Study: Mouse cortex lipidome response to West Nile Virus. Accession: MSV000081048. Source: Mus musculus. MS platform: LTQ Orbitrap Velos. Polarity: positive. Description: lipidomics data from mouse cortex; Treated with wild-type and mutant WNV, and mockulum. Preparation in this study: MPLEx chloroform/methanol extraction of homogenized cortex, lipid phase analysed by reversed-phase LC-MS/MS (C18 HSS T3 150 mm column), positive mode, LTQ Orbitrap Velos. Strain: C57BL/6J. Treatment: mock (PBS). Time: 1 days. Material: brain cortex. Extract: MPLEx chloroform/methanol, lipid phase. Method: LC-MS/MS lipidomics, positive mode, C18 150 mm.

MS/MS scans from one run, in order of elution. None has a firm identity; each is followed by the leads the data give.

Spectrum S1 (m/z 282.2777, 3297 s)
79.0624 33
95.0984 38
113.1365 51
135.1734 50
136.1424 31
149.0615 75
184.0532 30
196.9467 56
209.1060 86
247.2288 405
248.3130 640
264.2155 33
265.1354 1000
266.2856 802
Tentative composition C18H36NO+. Some main peaks are unassigned, so the spectrum may be mixed.

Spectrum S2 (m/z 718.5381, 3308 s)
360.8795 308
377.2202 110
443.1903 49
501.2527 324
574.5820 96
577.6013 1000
The ion is C39H77NO8P+. A better scan would help confirm this. Some main peaks are unassigned, so the spectrum may be mixed.

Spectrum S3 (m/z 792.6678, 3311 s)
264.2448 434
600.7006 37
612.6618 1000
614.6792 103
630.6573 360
The ion is C48H90NO7+. A better scan would help confirm this.

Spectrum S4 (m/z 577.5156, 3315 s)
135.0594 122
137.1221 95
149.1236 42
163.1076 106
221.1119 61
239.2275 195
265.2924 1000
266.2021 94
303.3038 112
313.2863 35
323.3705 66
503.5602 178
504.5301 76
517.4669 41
The ion is C37H69O4+. A better scan would help confirm this. Some main peaks are unassigned, so the spectrum may be mixed.

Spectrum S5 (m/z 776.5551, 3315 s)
387.3494 106 C26H45NO+•
390.3931 30
650.6741 332
652.5594 1000
733.4614 90
771.6389 80
A weak lead: PE 40:5, C45H80NO8P, [M+H-H2O]+.

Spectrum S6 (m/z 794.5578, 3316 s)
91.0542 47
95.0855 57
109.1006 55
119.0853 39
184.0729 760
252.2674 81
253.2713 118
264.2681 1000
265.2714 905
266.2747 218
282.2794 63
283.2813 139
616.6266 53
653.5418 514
Tentative composition C45H79NO8P+. What was isolated is the M+2 isotope of that ion.

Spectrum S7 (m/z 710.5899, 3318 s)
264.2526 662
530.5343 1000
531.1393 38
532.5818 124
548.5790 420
Tentative composition C42H80NO7+. A better scan would help confirm this.

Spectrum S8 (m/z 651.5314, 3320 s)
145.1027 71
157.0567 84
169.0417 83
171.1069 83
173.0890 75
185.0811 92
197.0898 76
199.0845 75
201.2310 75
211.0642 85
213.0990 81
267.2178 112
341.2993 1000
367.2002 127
The ion is C43H71O4+. A better scan would help confirm this. Some main peaks are unassigned, so the spectrum may be mixed.

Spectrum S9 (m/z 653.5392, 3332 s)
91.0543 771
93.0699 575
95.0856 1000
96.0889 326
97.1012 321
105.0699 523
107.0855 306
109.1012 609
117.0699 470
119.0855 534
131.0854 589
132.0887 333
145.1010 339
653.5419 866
Tentative composition C43H71O4+.

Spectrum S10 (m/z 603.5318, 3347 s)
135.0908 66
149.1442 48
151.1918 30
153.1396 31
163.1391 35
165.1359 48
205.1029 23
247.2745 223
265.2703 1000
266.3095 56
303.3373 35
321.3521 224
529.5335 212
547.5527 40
The ion is C39H71O4+. A better scan would help confirm this.

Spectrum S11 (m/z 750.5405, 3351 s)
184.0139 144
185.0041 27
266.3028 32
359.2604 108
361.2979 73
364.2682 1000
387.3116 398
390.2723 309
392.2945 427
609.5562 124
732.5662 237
The ion is C43H77NO7P+. A better scan would help confirm this.

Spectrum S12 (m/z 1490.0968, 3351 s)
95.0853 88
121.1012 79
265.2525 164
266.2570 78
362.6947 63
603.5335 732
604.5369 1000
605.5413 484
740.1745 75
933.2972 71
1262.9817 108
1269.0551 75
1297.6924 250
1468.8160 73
By mass alone: 121.1012 C9H13+, 95.0853 C7H11+. Formula: undetermined. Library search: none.

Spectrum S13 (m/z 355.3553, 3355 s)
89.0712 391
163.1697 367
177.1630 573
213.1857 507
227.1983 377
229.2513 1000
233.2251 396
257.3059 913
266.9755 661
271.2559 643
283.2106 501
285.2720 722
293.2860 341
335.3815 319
Tentative composition C23H47O2+. Some main peaks are unassigned, so the spectrum may be mixed.

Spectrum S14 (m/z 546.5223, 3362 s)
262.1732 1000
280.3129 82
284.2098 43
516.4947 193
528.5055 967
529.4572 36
Tentative composition C36H68NO2+.

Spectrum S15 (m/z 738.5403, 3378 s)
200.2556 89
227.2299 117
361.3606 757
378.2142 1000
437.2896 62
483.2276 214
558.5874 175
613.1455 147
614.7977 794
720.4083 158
Tentative composition C42H77NO7P+.

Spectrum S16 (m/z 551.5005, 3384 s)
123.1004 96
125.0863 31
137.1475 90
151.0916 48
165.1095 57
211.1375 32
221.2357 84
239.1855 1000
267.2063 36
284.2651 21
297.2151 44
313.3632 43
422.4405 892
Tentative composition C35H67O4+. A better scan would help confirm this.

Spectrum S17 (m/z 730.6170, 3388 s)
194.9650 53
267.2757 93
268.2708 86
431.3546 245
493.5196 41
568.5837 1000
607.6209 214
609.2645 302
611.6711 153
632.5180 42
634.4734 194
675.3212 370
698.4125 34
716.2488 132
The ion is C42H84NO8+. A better scan would help confirm this.

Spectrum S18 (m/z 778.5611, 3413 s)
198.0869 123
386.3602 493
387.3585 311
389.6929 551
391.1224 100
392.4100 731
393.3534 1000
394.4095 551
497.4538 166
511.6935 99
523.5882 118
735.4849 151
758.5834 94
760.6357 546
Tentative composition C45H79NO7P+. What was isolated is the M+2 isotope of that ion.

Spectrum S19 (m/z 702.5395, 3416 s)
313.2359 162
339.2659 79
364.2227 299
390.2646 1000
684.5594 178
Tentative composition C39H77NO7P+. A better scan would help confirm this.

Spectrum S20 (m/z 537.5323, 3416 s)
281.2831 1000 C19H37O+
282.2154 286
299.3177 312
309.3417 48
519.5892 104
Tentatively N-[2-(hexadecanoylamino)ethyl]hexadecanamide, CCCCCCCCCCCCCCCC(=O)NCCNC(=O)CCCCCCCCCCCCCCC or a related isomer (C34H68N2O2, [M+H]+). Likely class: Fatty Acyls. A better scan would help confirm this.
Chance of each structure for C34H68N2O2 [M+H]+: 0.52 N-[2-(hexadecanoylamino)ethyl]hexadecanamide, CCCCCCCCCCCCCCCC(=O)NCCNC(=O)CCCCCCCCCCCCCCC; 0.04 CCCCCCCCCCCCCCCCCC(=O)NCCNC(=O)CCCCCCCCCCCCC (in silico); 0.44 not listed

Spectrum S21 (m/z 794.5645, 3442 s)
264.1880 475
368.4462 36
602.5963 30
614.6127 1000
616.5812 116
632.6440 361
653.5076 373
Tentative composition C45H81NO8P+. A better scan would help confirm this.

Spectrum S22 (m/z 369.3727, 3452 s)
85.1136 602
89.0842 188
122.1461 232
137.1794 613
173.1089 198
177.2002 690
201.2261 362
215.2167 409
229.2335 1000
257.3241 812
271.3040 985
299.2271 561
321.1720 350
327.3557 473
Tentative composition C24H49O2+. A better scan would help confirm this. Some main peaks are unassigned, so the spectrum may be mixed.

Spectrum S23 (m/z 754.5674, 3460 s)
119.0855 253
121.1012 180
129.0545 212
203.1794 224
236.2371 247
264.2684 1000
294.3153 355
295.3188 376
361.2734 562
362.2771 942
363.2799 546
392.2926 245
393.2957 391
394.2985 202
By mass alone: 129.0545 C6H9O3+, 121.1012 C9H13+, 119.0855 C9H11+. Formula: undetermined. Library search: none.

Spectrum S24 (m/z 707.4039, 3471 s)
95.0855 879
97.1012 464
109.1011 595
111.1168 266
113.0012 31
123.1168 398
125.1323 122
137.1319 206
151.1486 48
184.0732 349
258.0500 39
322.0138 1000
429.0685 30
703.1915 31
By mass alone: 137.1319 C10H17+, 125.1323 C9H17+, 123.1168 C9H15+, 111.1168 C8H15+, 109.1011 C8H13+, 97.1012 C7H13+, 95.0855 C7H11+. Formula: undetermined. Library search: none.

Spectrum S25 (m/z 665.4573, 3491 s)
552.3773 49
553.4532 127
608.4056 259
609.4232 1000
[M+H]+ of C42H63O4P; best candidate, uncertain: Tris(2,4-di-tert-butylphenyl)phosphate, CC(C)(C)c1ccc(OP(=O)(Oc2ccc(C(C)(C)C)cc2C(C)(C)C)Oc2ccc(C(C)(C)C)cc2C(C)(C)C)c(C(C)(C)C)c1. What was isolated is the M+2 isotope of that ion.

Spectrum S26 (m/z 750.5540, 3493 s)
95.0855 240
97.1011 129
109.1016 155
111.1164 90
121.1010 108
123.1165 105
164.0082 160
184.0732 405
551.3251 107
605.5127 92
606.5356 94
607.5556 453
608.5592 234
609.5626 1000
By mass alone: 123.1165 C9H15+, 121.1010 C9H13+, 111.1164 C8H15+, 109.1016 C8H13+, 97.1011 C7H13+, 95.0855 C7H11+. Formula: undetermined. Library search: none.

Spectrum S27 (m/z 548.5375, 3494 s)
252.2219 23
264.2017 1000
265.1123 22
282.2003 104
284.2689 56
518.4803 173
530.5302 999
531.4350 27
Tentative composition C36H70NO2+. Some main peaks are unassigned, so the spectrum may be mixed.

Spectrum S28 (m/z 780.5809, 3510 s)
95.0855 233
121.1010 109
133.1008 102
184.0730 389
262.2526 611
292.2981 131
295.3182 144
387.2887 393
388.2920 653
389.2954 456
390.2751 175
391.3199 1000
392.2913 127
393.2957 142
By mass alone: 133.1008 C10H13+, 121.1010 C9H13+, 95.0855 C7H11+. Formula: undetermined. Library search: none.

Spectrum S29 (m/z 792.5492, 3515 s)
95.0853 32
184.0730 1000 C5H15NO4P+
251.2556 36
252.2697 31
262.2526 280 C18H32N+
263.2560 286
264.2691 312 C18H34N+
265.2716 303
266.2746 82
280.2629 26
282.2793 27
283.2814 34
614.6128 27
651.5325 106
Tentative composition C45H79NO8P+.
